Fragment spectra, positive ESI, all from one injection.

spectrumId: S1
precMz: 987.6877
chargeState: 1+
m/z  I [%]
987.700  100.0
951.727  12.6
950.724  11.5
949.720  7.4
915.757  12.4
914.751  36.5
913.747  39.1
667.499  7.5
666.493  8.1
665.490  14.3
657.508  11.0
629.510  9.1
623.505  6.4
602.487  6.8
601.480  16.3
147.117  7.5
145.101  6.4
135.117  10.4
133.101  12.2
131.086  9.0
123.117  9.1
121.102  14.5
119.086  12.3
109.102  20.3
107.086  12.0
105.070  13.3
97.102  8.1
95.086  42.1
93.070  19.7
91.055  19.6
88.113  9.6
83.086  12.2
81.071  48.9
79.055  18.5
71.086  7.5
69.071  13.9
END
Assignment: Ion formula probably C63H96KO6+. RT = 15.1 min.
Peak formulas, by exact mass: 667.499 = C42H67O6+ | 666.493 = C42H66O6+• | 665.490 = C41H70KO4+ | 147.117 = C11H15+ | 145.101 = C11H13+ | 135.117 = C10H15+ | 133.101 = C10H13+ | 131.086 = C10H11+ | 123.117 = C9H15+ | 121.102 = C9H13+ | 119.086 = C9H11+ | 109.102 = C8H13+ | 107.086 = C8H11+ | 105.070 = C8H9+ | 97.102 = C7H13+ | 95.086 = C7H11+ | 93.070 = C7H9+ | 91.055 = C7H7+ | 83.086 = C6H11+ | 81.071 = C6H9+ | 79.055 = C6H7+ | 71.086 = C5H11+ | 69.071 = C5H9+

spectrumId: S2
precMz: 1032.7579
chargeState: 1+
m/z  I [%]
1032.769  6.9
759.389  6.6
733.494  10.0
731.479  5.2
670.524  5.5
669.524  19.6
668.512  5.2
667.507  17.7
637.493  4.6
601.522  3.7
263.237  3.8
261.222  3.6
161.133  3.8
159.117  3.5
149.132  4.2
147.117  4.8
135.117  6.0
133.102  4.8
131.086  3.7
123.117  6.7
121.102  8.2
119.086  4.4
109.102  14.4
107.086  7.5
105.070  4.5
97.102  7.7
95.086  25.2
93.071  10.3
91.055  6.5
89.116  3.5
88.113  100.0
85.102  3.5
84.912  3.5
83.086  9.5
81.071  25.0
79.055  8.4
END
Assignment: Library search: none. Formula: undetermined. Small ions: 135.117 C10H15+, 123.117 C9H15+, 121.102 C9H13+, 109.102 C8H13+, 107.086 C8H11+, 97.102 C7H13+, 95.086 C7H11+, 93.071 C7H9+, 91.055 C7H7+, 88.113 C5H14N+, 83.086 C6H11+, 81.071 C6H9+, 79.055 C6H7+. RT = 15.3 min

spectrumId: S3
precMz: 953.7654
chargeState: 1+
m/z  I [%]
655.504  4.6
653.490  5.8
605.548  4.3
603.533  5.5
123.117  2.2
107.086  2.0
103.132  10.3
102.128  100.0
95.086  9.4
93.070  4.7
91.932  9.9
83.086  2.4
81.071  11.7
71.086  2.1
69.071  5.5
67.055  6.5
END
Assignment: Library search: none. Formula: undetermined. Small ions: 102.128 C6H16N+, 95.086 C7H11+, 81.071 C6H9+, 69.071 C5H9+, 67.055 C5H7+. RT = 15.6 min

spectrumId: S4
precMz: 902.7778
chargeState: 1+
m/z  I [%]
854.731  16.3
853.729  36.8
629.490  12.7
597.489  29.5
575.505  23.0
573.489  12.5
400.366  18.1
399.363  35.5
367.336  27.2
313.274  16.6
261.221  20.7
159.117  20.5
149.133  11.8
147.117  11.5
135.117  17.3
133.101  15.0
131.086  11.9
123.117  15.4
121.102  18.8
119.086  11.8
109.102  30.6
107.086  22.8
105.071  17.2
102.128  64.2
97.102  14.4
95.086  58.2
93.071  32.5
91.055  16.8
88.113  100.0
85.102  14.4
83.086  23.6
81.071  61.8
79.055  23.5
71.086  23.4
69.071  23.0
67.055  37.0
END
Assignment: Ion formula probably C56H104NO7+. Confidence 0.74. RT = 15.6 min.
Peak formulas, by exact mass: 853.729 = C55H97O6+ | 575.505 = C37H67O4+ | 573.489 = C37H65O4+ | 399.363 = C28H47O+ | 367.336 = C27H43+ | 313.274 = C19H37O3+ | 261.221 = C18H29O+ | 159.117 = C12H15+ | 149.133 = C11H17+ | 147.117 = C11H15+ | 135.117 = C10H15+ | 133.101 = C10H13+ | 131.086 = C10H11+ | 123.117 = C9H15+ | 121.102 = C9H13+ | 119.086 = C9H11+ | 109.102 = C8H13+ | 107.086 = C8H11+ | 105.071 = C8H9+ | 97.102 = C7H13+ | 95.086 = C7H11+ | 93.071 = C7H9+ | 91.055 = C7H7+ | 85.102 = C6H13+ | 83.086 = C6H11+ | 81.071 = C6H9+ | 79.055 = C6H7+ | 71.086 = C5H11+ | 69.071 = C5H9+ | 67.055 = C5H7+

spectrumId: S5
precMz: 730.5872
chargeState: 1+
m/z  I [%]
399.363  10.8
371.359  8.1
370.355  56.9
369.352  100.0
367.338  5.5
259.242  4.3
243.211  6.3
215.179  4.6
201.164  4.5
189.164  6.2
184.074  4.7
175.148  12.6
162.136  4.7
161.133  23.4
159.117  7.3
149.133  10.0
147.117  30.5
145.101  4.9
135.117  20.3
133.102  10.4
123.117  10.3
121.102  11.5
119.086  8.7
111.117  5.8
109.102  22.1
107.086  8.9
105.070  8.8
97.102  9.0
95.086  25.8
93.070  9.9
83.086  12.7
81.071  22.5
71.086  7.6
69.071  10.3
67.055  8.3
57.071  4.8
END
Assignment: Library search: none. Formula: undetermined. Small ions: 161.133 C12H17+, 149.133 C11H17+, 147.117 C11H15+, 135.117 C10H15+, 133.102 C10H13+, 123.117 C9H15+, 121.102 C9H13+, 119.086 C9H11+, 111.117 C8H15+, 109.102 C8H13+, 107.086 C8H11+, 105.070 C8H9+, 97.102 C7H13+, 95.086 C7H11+, 93.070 C7H9+, 83.086 C6H11+, 81.071 C6H9+, 71.086 C5H11+, 69.071 C5H9+, 67.055 C5H7+. RT = 15.7 min

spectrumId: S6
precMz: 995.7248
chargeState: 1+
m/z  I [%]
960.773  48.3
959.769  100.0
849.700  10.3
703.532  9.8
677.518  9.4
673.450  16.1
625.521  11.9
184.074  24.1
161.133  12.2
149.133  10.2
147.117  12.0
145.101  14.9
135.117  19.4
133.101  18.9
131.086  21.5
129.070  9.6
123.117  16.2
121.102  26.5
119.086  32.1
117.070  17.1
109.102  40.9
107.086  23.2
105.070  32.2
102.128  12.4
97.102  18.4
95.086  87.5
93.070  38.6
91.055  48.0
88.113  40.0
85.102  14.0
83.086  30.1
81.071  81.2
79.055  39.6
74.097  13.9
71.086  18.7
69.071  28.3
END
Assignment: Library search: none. Formula: undetermined. Small ions: 161.133 C12H17+, 149.133 C11H17+, 147.117 C11H15+, 135.117 C10H15+, 133.101 C10H13+, 131.086 C10H11+, 129.070 C10H9+, 123.117 C9H15+, 121.102 C9H13+, 119.086 C9H11+, 117.070 C9H9+, 109.102 C8H13+, 107.086 C8H11+, 105.070 C8H9+, 102.128 C6H16N+, 97.102 C7H13+, 95.086 C7H11+, 93.070 C7H9+, 91.055 C7H7+, 88.113 C5H14N+, 85.102 C6H13+, 83.086 C6H11+, 81.071 C6H9+, 79.055 C6H7+, 74.097 C4H12N+, 71.086 C5H11+, 69.071 C5H9+. RT = 15.7 min

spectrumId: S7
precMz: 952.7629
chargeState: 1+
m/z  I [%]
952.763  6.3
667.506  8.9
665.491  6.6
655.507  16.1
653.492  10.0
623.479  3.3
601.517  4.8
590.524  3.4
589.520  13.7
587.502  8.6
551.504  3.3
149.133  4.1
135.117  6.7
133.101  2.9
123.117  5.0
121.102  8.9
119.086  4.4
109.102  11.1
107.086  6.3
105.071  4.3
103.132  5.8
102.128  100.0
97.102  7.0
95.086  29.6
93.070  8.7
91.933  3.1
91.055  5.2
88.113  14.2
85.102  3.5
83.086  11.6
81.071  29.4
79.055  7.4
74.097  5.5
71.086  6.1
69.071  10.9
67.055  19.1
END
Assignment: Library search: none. Formula: undetermined. Small ions: 135.117 C10H15+, 121.102 C9H13+, 109.102 C8H13+, 107.086 C8H11+, 102.128 C6H16N+, 97.102 C7H13+, 95.086 C7H11+, 93.070 C7H9+, 91.055 C7H7+, 88.113 C5H14N+, 83.086 C6H11+, 81.071 C6H9+, 79.055 C6H7+, 74.097 C4H12N+, 71.086 C5H11+, 69.071 C5H9+, 67.055 C5H7+. RT = 15.7 min

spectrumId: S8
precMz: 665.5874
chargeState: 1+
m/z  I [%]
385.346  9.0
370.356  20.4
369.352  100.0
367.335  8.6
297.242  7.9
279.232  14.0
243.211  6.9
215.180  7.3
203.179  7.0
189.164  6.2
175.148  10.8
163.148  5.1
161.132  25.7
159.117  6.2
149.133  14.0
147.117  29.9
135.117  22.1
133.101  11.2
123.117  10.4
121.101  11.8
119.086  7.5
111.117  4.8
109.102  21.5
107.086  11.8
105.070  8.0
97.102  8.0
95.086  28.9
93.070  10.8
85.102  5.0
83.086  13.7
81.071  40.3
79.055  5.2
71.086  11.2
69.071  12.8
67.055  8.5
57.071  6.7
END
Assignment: Likely formula C45H76O3 ([M+H]+, ion C45H77O3+). Likely class: Steroids and steroid derivatives. Confidence 0.93. RT = 15.7 min.
Peak formulas, by exact mass: 385.346 = C27H45O+ | 369.352 = C27H45+ | 367.335 = C27H43+ | 297.242 = C18H33O3+ | 279.232 = C18H31O2+ | 243.211 = C18H27+ | 215.180 = C16H23+ | 203.179 = C15H23+ | 189.164 = C14H21+ | 175.148 = C13H19+ | 163.148 = C12H19+ | 161.132 = C12H17+ | 159.117 = C12H15+ | 149.133 = C11H17+ | 147.117 = C11H15+ | 135.117 = C10H15+ | 133.101 = C10H13+ | 123.117 = C9H15+ | 121.101 = C9H13+ | 119.086 = C9H11+ | 111.117 = C8H15+ | 109.102 = C8H13+ | 107.086 = C8H11+ | 105.070 = C8H9+ | 97.102 = C7H13+ | 95.086 = C7H11+ | 93.070 = C7H9+ | 85.102 = C6H13+ | 83.086 = C6H11+ | 81.071 = C6H9+ | 79.055 = C6H7+ | 71.086 = C5H11+ | 69.071 = C5H9+ | 67.055 = C5H7+ | 57.071 = C4H9+

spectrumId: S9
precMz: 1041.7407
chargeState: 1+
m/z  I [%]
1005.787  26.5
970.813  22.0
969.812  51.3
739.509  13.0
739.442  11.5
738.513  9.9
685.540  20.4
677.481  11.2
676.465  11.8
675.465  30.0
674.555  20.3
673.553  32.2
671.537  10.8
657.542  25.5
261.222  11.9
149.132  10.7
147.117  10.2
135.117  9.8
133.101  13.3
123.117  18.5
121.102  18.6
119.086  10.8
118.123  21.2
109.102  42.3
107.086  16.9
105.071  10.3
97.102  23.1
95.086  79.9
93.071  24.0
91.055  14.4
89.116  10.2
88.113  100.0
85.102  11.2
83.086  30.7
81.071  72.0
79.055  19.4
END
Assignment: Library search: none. Formula: undetermined. Small ions: 147.117 C11H15+, 135.117 C10H15+, 133.101 C10H13+, 123.117 C9H15+, 121.102 C9H13+, 119.086 C9H11+, 118.123 C6H16NO+, 109.102 C8H13+, 107.086 C8H11+, 105.071 C8H9+, 97.102 C7H13+, 95.086 C7H11+, 93.071 C7H9+, 91.055 C7H7+, 88.113 C5H14N+, 85.102 C6H13+, 83.086 C6H11+, 81.071 C6H9+, 79.055 C6H7+. RT = 15.9 min

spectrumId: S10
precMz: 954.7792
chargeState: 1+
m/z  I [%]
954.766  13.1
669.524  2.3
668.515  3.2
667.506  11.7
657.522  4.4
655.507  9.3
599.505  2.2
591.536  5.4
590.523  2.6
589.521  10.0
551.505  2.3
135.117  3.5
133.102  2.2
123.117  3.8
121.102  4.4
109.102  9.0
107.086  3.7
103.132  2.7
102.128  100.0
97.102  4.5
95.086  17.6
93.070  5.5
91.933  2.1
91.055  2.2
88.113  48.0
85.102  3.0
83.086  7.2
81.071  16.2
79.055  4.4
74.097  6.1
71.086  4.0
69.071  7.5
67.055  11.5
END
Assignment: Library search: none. Formula: undetermined. Small ions: 109.102 C8H13+, 102.128 C6H16N+, 95.086 C7H11+, 93.070 C7H9+, 88.113 C5H14N+, 83.086 C6H11+, 81.071 C6H9+, 74.097 C4H12N+, 69.071 C5H9+, 67.055 C5H7+. RT = 16.0 min

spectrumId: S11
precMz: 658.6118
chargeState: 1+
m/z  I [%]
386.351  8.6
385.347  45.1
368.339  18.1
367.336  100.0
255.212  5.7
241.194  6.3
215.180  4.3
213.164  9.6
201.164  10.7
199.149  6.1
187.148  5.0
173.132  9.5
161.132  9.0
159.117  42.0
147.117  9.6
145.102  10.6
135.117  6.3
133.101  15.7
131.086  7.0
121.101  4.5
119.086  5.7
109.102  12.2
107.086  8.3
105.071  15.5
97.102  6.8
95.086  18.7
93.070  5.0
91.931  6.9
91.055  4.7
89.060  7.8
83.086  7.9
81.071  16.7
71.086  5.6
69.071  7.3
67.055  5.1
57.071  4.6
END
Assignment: Ion formula C43H80NO3+; adduct and structure open. Likely class: Steroids and steroid derivatives. Confidence 0.98. RT = 16.1 min.
Peak formulas, by exact mass: 385.347 = C27H45O+ | 255.212 = C19H27+ | 215.180 = C16H23+ | 213.164 = C16H21+ | 201.164 = C15H21+ | 199.149 = C15H19+ | 187.148 = C14H19+ | 173.132 = C13H17+ | 161.132 = C12H17+ | 159.117 = C12H15+ | 147.117 = C11H15+ | 145.102 = C11H13+ | 135.117 = C10H15+ | 133.101 = C10H13+ | 131.086 = C10H11+ | 121.101 = C9H13+ | 119.086 = C9H11+ | 109.102 = C8H13+ | 107.086 = C8H11+ | 105.071 = C8H9+ | 97.102 = C7H13+ | 95.086 = C7H11+ | 93.070 = C7H9+ | 91.055 = C7H7+ | 83.086 = C6H11+ | 81.071 = C6H9+ | 71.086 = C5H11+ | 69.071 = C5H9+ | 67.055 = C5H7+ | 57.071 = C4H9+

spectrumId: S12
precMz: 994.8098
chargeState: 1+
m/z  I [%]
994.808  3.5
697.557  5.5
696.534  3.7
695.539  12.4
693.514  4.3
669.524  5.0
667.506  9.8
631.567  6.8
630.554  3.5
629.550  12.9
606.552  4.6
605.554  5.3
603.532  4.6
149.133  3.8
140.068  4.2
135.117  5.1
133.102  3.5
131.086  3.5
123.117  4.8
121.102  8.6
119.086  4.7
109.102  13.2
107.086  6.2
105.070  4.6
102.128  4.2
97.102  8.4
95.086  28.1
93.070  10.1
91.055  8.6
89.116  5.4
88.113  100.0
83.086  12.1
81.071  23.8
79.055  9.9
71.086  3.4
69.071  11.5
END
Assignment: Ion formula probably C60H109NNaO8+. This ion alone may not settle the call. Confidence 0.69. RT = 16.2 min.
Peak formulas, by exact mass: 994.808 = C60H109NNaO8+ (precursor) | 697.557 = C39H78NaO8+ | 695.539 = C40H73NO8+• | 693.514 = C42H70NaO6+ | 606.552 = C38H72NO4+ | 603.532 = C37H72NaO4+ | 140.068 = C5H11NNaO2+ | 135.117 = C10H15+ | 123.117 = C9H15+ | 121.102 = C9H13+ | 119.086 = C9H11+ | 109.102 = C8H13+ | 107.086 = C8H11+ | 105.070 = C8H9+ | 102.128 = C6H16N+ | 97.102 = C7H13+ | 95.086 = C7H11+ | 93.070 = C7H9+ | 91.055 = C7H7+ | 88.113 = C5H14N+ | 83.086 = C6H11+ | 81.071 = C6H9+ | 79.055 = C6H7+ | 69.071 = C5H9+

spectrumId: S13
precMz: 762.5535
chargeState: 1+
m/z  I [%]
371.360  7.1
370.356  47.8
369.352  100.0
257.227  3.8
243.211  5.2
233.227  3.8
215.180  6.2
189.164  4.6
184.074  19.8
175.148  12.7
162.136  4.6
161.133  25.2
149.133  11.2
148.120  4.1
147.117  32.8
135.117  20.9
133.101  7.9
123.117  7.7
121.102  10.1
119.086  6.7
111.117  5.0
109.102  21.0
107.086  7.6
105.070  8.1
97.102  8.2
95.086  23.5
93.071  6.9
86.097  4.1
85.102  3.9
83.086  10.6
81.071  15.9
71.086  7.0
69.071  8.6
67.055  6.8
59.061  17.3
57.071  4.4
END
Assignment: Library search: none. Formula: undetermined. Small ions: 161.133 C12H17+, 149.133 C11H17+, 147.117 C11H15+, 135.117 C10H15+, 133.101 C10H13+, 123.117 C9H15+, 121.102 C9H13+, 119.086 C9H11+, 111.117 C8H15+, 109.102 C8H13+, 107.086 C8H11+, 105.070 C8H9+, 97.102 C7H13+, 95.086 C7H11+, 93.071 C7H9+, 83.086 C6H11+, 81.071 C6H9+, 71.086 C5H11+, 69.071 C5H9+, 67.055 C5H7+, 59.061 C2H7N2+. RT = 16.3 min

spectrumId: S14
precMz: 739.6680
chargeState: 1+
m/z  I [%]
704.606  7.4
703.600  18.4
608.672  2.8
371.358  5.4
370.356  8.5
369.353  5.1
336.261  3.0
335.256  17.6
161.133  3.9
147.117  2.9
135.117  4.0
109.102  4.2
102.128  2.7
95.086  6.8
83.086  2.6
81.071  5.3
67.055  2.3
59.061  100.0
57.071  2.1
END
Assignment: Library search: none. Formula: undetermined. Small ions: 95.086 C7H11+, 81.071 C6H9+, 59.061 C2H7N2+. RT = 16.4 min

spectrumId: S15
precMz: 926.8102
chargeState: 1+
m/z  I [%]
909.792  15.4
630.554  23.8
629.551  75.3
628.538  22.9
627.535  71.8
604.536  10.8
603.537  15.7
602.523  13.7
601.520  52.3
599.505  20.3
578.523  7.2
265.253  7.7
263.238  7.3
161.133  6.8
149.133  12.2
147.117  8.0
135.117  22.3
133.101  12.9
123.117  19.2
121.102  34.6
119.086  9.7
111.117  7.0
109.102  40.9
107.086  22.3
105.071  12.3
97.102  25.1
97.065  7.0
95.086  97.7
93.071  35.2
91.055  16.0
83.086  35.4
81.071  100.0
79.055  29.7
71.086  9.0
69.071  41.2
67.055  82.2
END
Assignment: Likely formula C59H104O6 ([M+NH4]+, ion C59H108NO6+). Confidence 0.82. RT = 16.5 min.
Peak formulas, by exact mass: 909.792 = C59H105O6+ | 629.551 = C41H73O4+ | 627.535 = C41H71O4+ | 604.536 = C38H70NO4+ | 603.537 = C39H71O4+ | 601.520 = C39H69O4+ | 599.505 = C39H67O4+ | 265.253 = C18H33O+ | 263.238 = C18H31O+ | 161.133 = C12H17+ | 149.133 = C11H17+ | 147.117 = C11H15+ | 135.117 = C10H15+ | 133.101 = C10H13+ | 123.117 = C9H15+ | 121.102 = C9H13+ | 119.086 = C9H11+ | 111.117 = C8H15+ | 109.102 = C8H13+ | 107.086 = C8H11+ | 105.071 = C8H9+ | 97.102 = C7H13+ | 97.065 = C6H9O+ | 95.086 = C7H11+ | 93.071 = C7H9+ | 91.055 = C7H7+ | 83.086 = C6H11+ | 81.071 = C6H9+ | 79.055 = C6H7+ | 71.086 = C5H11+ | 69.071 = C5H9+ | 67.055 = C5H7+

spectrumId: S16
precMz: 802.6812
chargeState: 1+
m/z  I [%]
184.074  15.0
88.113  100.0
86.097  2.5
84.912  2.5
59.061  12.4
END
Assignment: A weak lead: SM 40:2;O2, C45H89N2O6P, [M+NH4]+. Confidence 0.51. RT = 16.7 min.
Peak formulas, by exact mass: 88.113 = C5H14N+ | 59.061 = C2H7N2+

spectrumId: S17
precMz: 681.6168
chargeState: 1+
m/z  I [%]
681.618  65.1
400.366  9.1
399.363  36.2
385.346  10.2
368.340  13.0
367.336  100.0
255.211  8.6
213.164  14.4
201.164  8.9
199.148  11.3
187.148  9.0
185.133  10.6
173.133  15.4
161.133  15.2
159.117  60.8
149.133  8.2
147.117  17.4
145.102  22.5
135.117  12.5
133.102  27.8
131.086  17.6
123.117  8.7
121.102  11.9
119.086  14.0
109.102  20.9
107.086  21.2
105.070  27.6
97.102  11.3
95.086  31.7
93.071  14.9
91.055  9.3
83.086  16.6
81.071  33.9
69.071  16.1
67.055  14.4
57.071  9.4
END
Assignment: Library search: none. Tentative formulas, best first: C46H81O3+, score 0.71. Top candidate: [M+H]+ of C46H80O3. Assuming C46H81O3+: assigned ions: 399.363 C28H47O+, 385.346 C27H45O+, 367.336 C27H43+, 255.211 C19H27+, 213.164 C16H21+, 201.164 C15H21+, 199.148 C15H19+, 187.148 C14H19+, 185.133 C14H17+, 173.133 C13H17+, 161.133 C12H17+, 159.117 C12H15+, 149.133 C11H17+, 147.117 C11H15+, 145.102 C11H13+, 135.117 C10H15+, 133.102 C10H13+, 131.086 C10H11+, 123.117 C9H15+, 121.102 C9H13+, 119.086 C9H11+, 109.102 C8H13+, 107.086 C8H11+, 105.070 C8H9+, 97.102 C7H13+, 95.086 C7H11+, 93.071 C7H9+, 91.055 C7H7+, 83.086 C6H11+, 81.071 C6H9+, 69.071 C5H9+, 67.055 C5H7+, 57.071 C4H9+. RT = 17.0 min

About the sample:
Organism: Homo sapiens
Acquired on: Q-Exactive
Study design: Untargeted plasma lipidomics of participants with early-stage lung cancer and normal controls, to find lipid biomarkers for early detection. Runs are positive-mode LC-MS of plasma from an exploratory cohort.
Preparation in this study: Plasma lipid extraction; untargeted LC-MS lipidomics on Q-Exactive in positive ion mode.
Method: positive mode LC-MS, Q-Exactive
Material: plasma
Clinical group: early-stage lung cancer
Dataset: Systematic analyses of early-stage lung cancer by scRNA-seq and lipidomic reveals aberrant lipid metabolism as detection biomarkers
